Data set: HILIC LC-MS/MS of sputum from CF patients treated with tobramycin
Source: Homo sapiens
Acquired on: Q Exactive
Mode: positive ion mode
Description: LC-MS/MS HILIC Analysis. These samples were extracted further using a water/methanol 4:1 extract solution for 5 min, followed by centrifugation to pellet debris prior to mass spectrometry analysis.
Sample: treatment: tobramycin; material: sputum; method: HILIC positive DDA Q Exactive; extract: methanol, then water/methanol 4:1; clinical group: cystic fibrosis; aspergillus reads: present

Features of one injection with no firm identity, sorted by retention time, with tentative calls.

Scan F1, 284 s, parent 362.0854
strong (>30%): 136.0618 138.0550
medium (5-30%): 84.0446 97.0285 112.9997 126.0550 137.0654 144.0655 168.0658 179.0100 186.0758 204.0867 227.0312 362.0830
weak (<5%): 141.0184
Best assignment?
Ion C11H17N5O7P+, likely [M+H]+ of C11H16N5O7P; structure open. This scan alone may not settle the call. Confidence 0.92.
Chance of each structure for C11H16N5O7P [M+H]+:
- COP(=O)(O)OCC1OC(n2cnc3c(N)ncnc32)C(O)C1O 15%
- not listed 85%
Fragment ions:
- 84.0446 C4H6NO+
- 97.0285 C5H5O2+
- 112.9997 CH6O4P+
- 126.0550 C6H8NO2+
- 136.0618 C5H6N5+
- 138.0550 C7H8NO2+
- 141.0184 C6H5O4+
- 144.0655 C6H10NO3+
- 168.0658 C8H10NO3+
- 179.0100 C5H8O5P+
- 227.0312 C6H12O7P+
- 362.0830 precursor

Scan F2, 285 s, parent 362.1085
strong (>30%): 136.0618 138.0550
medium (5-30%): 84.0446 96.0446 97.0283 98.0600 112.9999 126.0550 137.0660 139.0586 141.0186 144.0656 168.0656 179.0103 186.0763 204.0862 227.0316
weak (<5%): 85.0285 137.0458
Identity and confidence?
The ion is C14H20NO10+. This scan alone may not settle the call. Confidence 0.96.
Fragment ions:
- 84.0446 C4H6NO+
- 96.0446 C5H6NO+
- 97.0283 C5H5O2+
- 98.0600 C5H8NO+
- 126.0550 C6H8NO2+
- 138.0550 C7H8NO2+
- 141.0186 C6H5O4+
- 144.0656 C6H10NO3+
- 168.0656 C8H10NO3+
- 186.0763 C8H12NO4+
- 204.0862 C8H14NO5+

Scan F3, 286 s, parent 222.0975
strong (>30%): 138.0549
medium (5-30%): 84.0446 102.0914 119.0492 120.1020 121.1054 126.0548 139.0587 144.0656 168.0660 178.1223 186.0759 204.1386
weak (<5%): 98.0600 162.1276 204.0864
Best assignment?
[M+H]+ of C8H15NO6; a weak lead is N-acetylglucosamine, CC(=O)NC1C(O)OC(CO)C(O)C1O or something close to it. Confidence 0.69.
Chance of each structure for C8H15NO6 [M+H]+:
- N-Acetyl-D-Mannosamine, CC(=O)NC(C=O)C(O)C(O)C(O)CO 6%
- N-acetylglucosamine, CC(=O)NC1C(O)OC(CO)C(O)C1O 6%
- not listed 88%
Fragment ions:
- 84.0446 C4H6NO+
- 102.0914 C5H12NO+
- 120.1020 C5H14NO2+
- 126.0548 C6H8NO2+ loss of C2H8O4
- 138.0549 C7H8NO2+ loss of CH8O4
- 144.0656 C6H10NO3+ loss of C2H6O3
- 168.0660 C8H10NO3+ loss of 3 H2O
- 186.0759 C8H12NO4+ loss of 2 H2O
- 204.0864 C8H14NO5+ loss of H2O

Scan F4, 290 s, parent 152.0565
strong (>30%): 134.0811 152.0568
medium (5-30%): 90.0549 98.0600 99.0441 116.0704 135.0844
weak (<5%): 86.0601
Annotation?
Small ions: 99.0441 C5H7O2+, 98.0600 C5H8NO+, 90.0549 C3H8NO2+. Formula: undetermined. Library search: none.

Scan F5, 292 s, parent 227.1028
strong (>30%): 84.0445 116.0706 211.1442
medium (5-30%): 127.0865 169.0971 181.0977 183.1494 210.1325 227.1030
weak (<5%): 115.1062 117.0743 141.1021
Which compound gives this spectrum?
[M+H]+ of C10H14N2O4; a weak lead is PyroGlu-Pro, O=C1CCC(C(=O)N2CCCC2C(=O)O)N1 or something close to it. Likely class: Carboxylic acids and derivatives. Confidence 0.53.
Chance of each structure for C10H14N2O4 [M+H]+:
- PyroGlu-Pro, O=C1CCC(C(=O)N2CCCC2C(=O)O)N1 9%
- CC1=NC(C(=O)N2CCCC2C(=O)O)CO1 4%
- not listed 87%
Fragment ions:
- 84.0445 C4H6NO+
- 116.0706 C5H10NO2+
- 127.0865 C6H11N2O+
- 141.1021 C7H13N2O+ loss of C3H2O3
- 169.0971 C8H13N2O2+ loss of C2H2O2
- 181.0977 C9H13N2O2+ loss of CH2O2
- 227.1030 precursor

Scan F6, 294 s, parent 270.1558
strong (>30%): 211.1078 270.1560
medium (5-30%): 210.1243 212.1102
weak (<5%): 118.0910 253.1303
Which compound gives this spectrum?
Best ion formula, uncertain: C11H20N5O3+. Confidence 0.63.
Chance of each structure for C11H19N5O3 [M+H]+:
- N=C(N)NCCCC1NC(=O)C2CC(O)CN2C1=O (in silico) 6%
- CC(=O)CC1NC(=O)C(CCCN=C(N)N)NC1=O 5%
- not listed 89%
Fragment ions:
- 210.1243 C10H16N3O2+ loss of CH4N2O
- 211.1078 C10H15N2O3+ loss of CH5N3
- 253.1303 C11H17N4O3+ loss of NH3
- 270.1560 precursor

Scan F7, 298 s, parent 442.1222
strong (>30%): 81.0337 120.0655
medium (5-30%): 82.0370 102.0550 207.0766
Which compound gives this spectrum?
Ion C14H25N3O11P+, likely [M+H]+ of C14H24N3O11P; structure open. Confidence 0.81.
Chance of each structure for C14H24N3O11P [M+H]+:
- Cc1cn(C2CC(O)C(COP(=O)(O)OC(N)C(O)C(O)CO)O2)c(=O)[nH]c1=O (in silico) 13%
- not listed 87%
Fragment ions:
- 81.0337 C5H5O+
- 102.0550 C4H8NO2+
- 120.0655 C4H10NO3+
- 207.0766 C10H11N2O3+

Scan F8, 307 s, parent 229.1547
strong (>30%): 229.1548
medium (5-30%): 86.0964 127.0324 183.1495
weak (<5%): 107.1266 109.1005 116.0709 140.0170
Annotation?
Ion C11H21N2O3+, likely [M+H]+ of C11H20N2O3; structure open. Confidence 0.87.
Chance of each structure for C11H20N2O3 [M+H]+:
- H-Ile-Pro-OH, CCC(C)C(N)C(=O)N1CCCC1C(=O)O 8%
- Leucylproline, CC(C)CC(N)C(=O)N1CCCC1C(=O)O 7%
- CC=C(NC(=O)C(N)CC(C)C)C(=O)OC (in silico) 4%
- not listed 81%
Fragment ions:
- 86.0964 C5H12N+
- 109.1005 C8H13+
- 116.0709 C5H10NO2+
- 183.1495 C10H19N2O+ loss of CH2O2
- 229.1548 precursor

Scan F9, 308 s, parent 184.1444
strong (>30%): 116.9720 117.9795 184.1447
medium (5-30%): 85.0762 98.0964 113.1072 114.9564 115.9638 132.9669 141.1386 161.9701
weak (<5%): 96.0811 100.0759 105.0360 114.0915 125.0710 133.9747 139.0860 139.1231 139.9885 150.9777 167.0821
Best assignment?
Neutral losses: HNCO to 141.1386, CH3NO to 139.1231, C2H7N to 139.0860, C3H9N to 125.0710. Small ions: 141.1386 C8H17N2+, 139.1231 C8H15N2+, 125.0710 C6H9N2O+, 114.0915 C6H12NO+, 113.1072 C6H13N2+, 100.0759 C5H10NO+, 98.0964 C6H12N+, 96.0811 C6H10N+, 85.0762 C4H9N2+. Formula: undetermined. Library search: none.

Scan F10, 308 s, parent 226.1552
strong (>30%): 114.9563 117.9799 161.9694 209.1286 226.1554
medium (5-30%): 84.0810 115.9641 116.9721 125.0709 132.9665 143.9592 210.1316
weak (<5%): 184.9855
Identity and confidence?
Best ion formula, uncertain: C11H20N3O2+. Another ion of the same compound would help confirm this.

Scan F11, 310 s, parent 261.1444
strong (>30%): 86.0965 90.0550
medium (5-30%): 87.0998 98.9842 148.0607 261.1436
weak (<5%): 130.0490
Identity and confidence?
[M+H]+ of C11H20N2O5; a weak lead is 2-[[(2S)-2-aminohexanoyl]amino]pentanedioic acid, CCCCC(N)C(=O)NC(CCC(=O)O)C(=O)O or something close to it. Confidence 0.52.
Fragment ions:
- 86.0965 C5H12N+
- 90.0550 C3H8NO2+
- 130.0490 C5H8NO3+
- 148.0607 C5H10NO4+
- 261.1436 precursor

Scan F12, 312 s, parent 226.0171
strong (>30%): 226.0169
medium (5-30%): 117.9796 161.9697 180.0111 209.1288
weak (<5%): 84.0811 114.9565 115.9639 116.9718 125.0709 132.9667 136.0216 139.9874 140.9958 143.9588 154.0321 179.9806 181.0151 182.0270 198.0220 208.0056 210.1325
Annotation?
Likely inorganic or metal-containing ion. This scan alone may not settle the call. Confidence 0.75.

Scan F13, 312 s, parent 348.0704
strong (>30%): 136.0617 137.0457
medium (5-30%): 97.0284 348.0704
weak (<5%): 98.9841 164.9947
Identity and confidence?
Likely adenosine 5'-monophosphate, Nc1ncnc2c1ncn2C1OC(COP(=O)(O)O)C(O)C1O (C10H14N5O7P, [M+H]+). Confidence 0.73.
Chance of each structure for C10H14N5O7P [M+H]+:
- adenosine 5'-monophosphate, Nc1ncnc2c1ncn2C1OC(COP(=O)(O)O)C(O)C1O 73%
- 2'-Adenylic acid, Nc1ncnc2c1ncn2C1OC(CO)C(O)C1OP(=O)(O)O 4%
- 3'-AMP, Nc1ncnc2c1ncn2C1OC(CO)C(OP(=O)(O)O)C1O 3%
- not listed 20%
Fragment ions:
- 97.0284 C5H5O2+
- 136.0617 C5H6N5+ protonated adenine
- 137.0457 C5H5N4O+
- 348.0704 precursor

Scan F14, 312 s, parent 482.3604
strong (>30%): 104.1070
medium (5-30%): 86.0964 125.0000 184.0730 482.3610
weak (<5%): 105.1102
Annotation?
Probably LPC O-16:0, C24H52NO6P, as [M+H]+. Confidence 0.84.
Fragment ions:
- 86.0964 C5H12N+
- 104.1070 C5H14NO+
- 125.0000 C2H6O4P+
- 184.0730 C5H15NO4P+
- 482.3610 precursor

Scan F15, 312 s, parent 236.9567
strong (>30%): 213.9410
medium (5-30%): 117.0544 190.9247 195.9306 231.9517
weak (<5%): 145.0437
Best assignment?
Likely inorganic or metal-containing ion. Confidence 0.80.

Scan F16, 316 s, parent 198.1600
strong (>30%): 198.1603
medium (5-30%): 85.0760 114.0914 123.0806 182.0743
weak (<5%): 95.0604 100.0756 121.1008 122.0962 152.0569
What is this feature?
The ion is C10H20N3O+. Confidence 0.95.
Fragment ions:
- 85.0760 C4H9N2+
- 95.0604 C5H7N2+
- 100.0756 C5H10NO+ loss of C5H10N2
- 114.0914 C6H12NO+ loss of C4H8N2
- 121.1008 C9H13+ loss of CH7N3O
- 122.0962 C8H12N+ loss of C2H8N2O
- 123.0806 C8H11O+ loss of C2H9N3
- 198.1603 precursor

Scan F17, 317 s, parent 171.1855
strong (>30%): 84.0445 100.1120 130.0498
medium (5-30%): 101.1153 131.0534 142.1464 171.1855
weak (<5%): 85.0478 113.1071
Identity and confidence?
The ion is C10H23N2+. This scan alone may not settle the call. Much of the strong signal is not assigned to this ion.

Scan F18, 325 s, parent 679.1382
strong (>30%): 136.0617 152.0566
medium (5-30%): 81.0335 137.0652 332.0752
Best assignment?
Small ions: 136.0617 C5H6N5+, 81.0335 C5H5O+. Possible markers: 136.0617 (protonated adenine). Formula: undetermined. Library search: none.

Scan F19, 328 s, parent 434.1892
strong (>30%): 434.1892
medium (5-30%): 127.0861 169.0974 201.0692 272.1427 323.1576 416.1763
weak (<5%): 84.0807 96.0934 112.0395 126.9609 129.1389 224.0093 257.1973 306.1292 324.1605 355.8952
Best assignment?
Best ion formula, uncertain: C17H32N5O4S2+. Confidence 0.53.
Fragment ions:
- 84.0807 C5H10N+
- 112.0395 C5H6NO2+
- 127.0861 C6H11N2O+
- 129.1389 C7H17N2+
- 169.0974 C8H13N2O2+
- 257.1973 C12H25N4O2+
- 272.1427 C12H22N3O2S+
- 306.1292 C12H24N3O2S2+
- 323.1576 C12H27N4O2S2+
- 324.1605 C15H24N4O2S+•
- 434.1892 precursor

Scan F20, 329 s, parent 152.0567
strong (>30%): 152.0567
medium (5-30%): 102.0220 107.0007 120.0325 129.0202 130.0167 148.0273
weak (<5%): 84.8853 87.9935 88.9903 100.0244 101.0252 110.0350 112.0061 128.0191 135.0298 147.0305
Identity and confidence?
The ion is C5H6N5O+. This scan alone may not settle the call.

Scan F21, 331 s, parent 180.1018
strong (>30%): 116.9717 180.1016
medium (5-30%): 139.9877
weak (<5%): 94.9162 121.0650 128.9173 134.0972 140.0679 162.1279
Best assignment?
The ion is C10H14NO2+.

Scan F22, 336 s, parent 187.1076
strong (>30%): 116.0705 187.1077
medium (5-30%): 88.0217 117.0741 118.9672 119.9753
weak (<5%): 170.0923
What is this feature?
[M+H]+ of C8H14N2O3; a weak lead is Alanyl-proline, CC(N)C(=O)N1CCCC1C(=O)O or something close to it. Confidence 0.55.
Chance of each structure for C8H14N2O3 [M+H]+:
- Alanyl-proline, CC(N)C(=O)N1CCCC1C(=O)O 55%
- 1-[2-(methylamino)acetyl]pyrrolidine-2-carboxylic acid, CNCC(=O)N1CCCC1C(=O)O 8%
- not listed 37%
Fragment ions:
- 116.0705 C5H10NO2+ loss of C3H5NO
- 187.1077 precursor
